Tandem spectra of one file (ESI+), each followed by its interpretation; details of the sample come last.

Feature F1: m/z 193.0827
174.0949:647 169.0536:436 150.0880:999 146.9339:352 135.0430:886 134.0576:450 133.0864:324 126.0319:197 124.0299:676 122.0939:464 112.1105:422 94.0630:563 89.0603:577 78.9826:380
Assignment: Small ions: 89.0603 C4H9O2+. No confident formula. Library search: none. Retention time: 0.6 min.

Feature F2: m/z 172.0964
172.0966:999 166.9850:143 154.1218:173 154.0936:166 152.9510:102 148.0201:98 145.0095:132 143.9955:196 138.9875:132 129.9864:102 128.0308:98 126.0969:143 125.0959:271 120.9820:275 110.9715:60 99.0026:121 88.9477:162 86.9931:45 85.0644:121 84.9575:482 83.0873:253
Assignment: Composition C8H14NO3+; not identified further. Some main peaks are unassigned, so the spectrum may be mixed. Retention time: 0.6 min.

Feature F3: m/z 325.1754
290.8976:38 288.1213:41 283.0882:37 281.9047:33 278.1350:41 272.1248:38 228.0476:33 221.1344:47 205.0178:35 193.0121:39 183.0867:124 182.0816:776[C9H12NO3+] 181.0744:32 177.1129:80 175.1055:52 164.0696:999[C9H10NO2+] 155.0870:65 148.9813:40 146.0933:74 137.1083:39 136.0757:339[C8H10NO+] 133.0850:132[C6H13O3+] 107.0821:39 102.0635:37 89.0566:162 88.0475:38 87.0445:83[C4H7O2+] 80.0540:39
Assignment: C16H25N2O5+; most likely C16H24N2O5 as [M+H]+. No structure assigned. Estimated probability 0.80. Retention time: 2.4 min.

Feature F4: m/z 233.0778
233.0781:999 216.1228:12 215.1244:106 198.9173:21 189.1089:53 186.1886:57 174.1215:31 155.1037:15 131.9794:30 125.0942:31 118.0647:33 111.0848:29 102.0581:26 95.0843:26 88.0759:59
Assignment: Small ions: 88.0759 C4H10NO+. No confident formula. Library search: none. Retention time: 2.6 min.

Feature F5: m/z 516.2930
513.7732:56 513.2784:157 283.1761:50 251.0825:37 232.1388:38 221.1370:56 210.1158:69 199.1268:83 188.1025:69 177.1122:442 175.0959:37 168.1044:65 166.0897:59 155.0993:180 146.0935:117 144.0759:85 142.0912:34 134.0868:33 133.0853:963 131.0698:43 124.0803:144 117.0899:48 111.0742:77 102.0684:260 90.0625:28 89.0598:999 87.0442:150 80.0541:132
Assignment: Small ions: 144.0759 C5H10N3O2+, 89.0598 C4H9O2+, 87.0442 C4H7O2+. No confident formula. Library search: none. Retention time: 2.6 min.

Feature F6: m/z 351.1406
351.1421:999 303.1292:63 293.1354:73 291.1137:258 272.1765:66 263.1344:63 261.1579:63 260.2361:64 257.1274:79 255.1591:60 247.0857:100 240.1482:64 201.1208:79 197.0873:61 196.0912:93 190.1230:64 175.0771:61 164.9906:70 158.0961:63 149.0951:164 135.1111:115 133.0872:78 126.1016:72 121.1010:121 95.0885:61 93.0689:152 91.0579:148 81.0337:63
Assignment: Tentative composition C16H24NaO7+. Retention time: 2.8 min.

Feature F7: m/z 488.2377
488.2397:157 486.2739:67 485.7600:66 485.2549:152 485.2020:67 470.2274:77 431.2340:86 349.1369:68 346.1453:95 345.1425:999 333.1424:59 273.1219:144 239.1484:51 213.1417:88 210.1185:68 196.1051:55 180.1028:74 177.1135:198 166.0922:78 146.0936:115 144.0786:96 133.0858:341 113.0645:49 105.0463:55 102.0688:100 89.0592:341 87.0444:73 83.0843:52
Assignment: Small ions: 133.0858 C6H13O3+, 89.0592 C4H9O2+, 87.0444 C4H7O2+. No confident formula. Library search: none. Retention time: 2.8 min.

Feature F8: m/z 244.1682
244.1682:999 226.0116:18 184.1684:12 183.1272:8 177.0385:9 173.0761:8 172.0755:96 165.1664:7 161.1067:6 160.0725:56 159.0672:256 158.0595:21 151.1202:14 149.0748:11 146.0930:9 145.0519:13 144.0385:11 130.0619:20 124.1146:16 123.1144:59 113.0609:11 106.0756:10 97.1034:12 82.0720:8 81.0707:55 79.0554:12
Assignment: Tentative formulas, best first: C16H22NO+ 0.47. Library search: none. Retention time: 3.6 min.

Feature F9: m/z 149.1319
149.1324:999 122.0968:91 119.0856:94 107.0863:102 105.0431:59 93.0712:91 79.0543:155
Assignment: Composition C11H17+; not identified further. Retention time: 3.6 min.

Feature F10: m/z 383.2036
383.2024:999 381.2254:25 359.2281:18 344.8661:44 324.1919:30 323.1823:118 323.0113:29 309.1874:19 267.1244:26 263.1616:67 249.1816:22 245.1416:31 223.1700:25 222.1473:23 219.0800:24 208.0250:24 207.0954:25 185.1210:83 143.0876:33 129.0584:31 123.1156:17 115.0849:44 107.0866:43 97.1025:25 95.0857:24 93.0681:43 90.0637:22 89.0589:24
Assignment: Tentative composition C18H32NaO7+. Retention time: 3.7 min.

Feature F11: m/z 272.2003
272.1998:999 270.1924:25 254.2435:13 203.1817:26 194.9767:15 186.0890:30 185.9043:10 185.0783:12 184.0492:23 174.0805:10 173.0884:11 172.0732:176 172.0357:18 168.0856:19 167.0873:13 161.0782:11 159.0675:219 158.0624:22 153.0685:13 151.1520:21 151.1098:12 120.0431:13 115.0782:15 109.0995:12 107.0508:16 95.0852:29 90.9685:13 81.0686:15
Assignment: Tentatively 2-Nonylquinolin-4(1h)-One, CCCCCCCCCc1cc(=O)c2ccccc2[nH]1 or a related isomer (C18H25NO, [M+H]+). Retention time: 4.3 min.

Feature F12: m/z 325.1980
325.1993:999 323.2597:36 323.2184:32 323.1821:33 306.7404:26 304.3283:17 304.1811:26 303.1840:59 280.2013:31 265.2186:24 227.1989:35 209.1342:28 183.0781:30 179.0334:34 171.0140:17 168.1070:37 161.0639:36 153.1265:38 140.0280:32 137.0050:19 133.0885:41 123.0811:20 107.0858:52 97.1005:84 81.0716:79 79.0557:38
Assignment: Composition C16H30NaO5+; not identified further. Another ion of the same compound would help confirm this. Retention time: 4.8 min.

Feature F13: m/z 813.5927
813.6031:31 443.3723:20 313.2982:23 312.2969:191 311.2940:999[C20H39O2+] 255.2299:28 221.1380:21 177.1109:59[C8H17O4+] 143.1062:29 133.0851:102[C6H13O3+] 89.0598:91[C4H9O2+]
Assignment: Tentatively CCCCCCCCCCCCCCCCCC(=O)OCCOCCOCCOCCOCCOCCOCCOCCOCCOCCOCCOCCO or a related isomer (C42H84O14, [M+H]+). Likely class: Fatty Acyls. Estimated probability 0.68. Retention time: 6.2 min.
Structure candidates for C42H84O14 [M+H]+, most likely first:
  CCCCCCCCCCCCCCCCCC(=O)OCCOCCOCCOCCOCCOCCOCCOCCOCCOCCOCCOCCO 68%
  none of these 32%

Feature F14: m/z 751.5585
339.3259:68[C22H43O2+] 256.2352:181 255.2318:999[C16H31O2+] 227.2011:126[C14H27O2+] 200.1742:22 199.1693:132[C12H23O2+] 172.1402:95 171.1377:977[C10H19O2+]
Assignment: Tentative composition C40H79O12+. Estimated probability 0.50. Retention time: 6.8 min.
Structure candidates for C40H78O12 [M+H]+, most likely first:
  CCCCCCCCCCCCCC(=O)OCCOCCOCCOCCOCCOCCOCCOCCOCCOC(=O)CCCCCCC (in silico) 23%
  none of these 77%

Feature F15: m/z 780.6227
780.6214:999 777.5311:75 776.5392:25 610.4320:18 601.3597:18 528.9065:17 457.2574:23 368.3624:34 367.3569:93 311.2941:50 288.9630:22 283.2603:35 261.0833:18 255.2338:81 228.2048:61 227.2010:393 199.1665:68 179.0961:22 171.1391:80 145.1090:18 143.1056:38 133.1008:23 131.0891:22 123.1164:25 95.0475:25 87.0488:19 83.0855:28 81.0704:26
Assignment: Small ions: 133.1008 C10H13+, 123.1164 C9H15+, 83.0855 C6H11+, 81.0704 C6H9+. No confident formula. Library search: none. Retention time: 7.5 min.

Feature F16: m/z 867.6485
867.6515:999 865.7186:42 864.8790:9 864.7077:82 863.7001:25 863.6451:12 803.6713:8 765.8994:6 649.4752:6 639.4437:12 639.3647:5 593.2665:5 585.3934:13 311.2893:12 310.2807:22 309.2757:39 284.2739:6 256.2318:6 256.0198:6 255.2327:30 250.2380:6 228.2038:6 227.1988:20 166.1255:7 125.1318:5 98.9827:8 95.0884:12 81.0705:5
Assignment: Small ions: 125.1318 C9H17+, 81.0705 C6H9+. No confident formula. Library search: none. Retention time: 9.0 min.

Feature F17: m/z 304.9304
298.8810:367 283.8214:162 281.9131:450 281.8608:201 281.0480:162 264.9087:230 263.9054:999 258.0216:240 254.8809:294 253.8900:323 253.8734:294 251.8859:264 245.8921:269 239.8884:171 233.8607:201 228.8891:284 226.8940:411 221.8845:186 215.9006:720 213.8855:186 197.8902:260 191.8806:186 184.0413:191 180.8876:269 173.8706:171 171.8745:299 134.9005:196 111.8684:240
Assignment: Likely inorganic or metal-containing ion. Estimated probability 0.65. Retention time: 11.2 min.

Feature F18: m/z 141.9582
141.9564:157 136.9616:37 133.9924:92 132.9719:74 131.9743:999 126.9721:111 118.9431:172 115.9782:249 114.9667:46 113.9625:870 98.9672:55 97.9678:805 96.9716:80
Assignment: Likely inorganic or metal-containing ion. Estimated probability 0.80. Retention time: 11.3 min.

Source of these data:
Species: Homo sapiens
Acquired on: maXis
Study design: Stool or swab samples from American Gut Project participants were compared by dietary plant diversity: people eating more than 30 types of plants per week versus fewer than 10. Untargeted LC-MS data were processed with MZmine for feature-based molecular networking.
Treatment: diet with fewer than 10 types of plants
Method: maXis QTOF LC-MS
Project: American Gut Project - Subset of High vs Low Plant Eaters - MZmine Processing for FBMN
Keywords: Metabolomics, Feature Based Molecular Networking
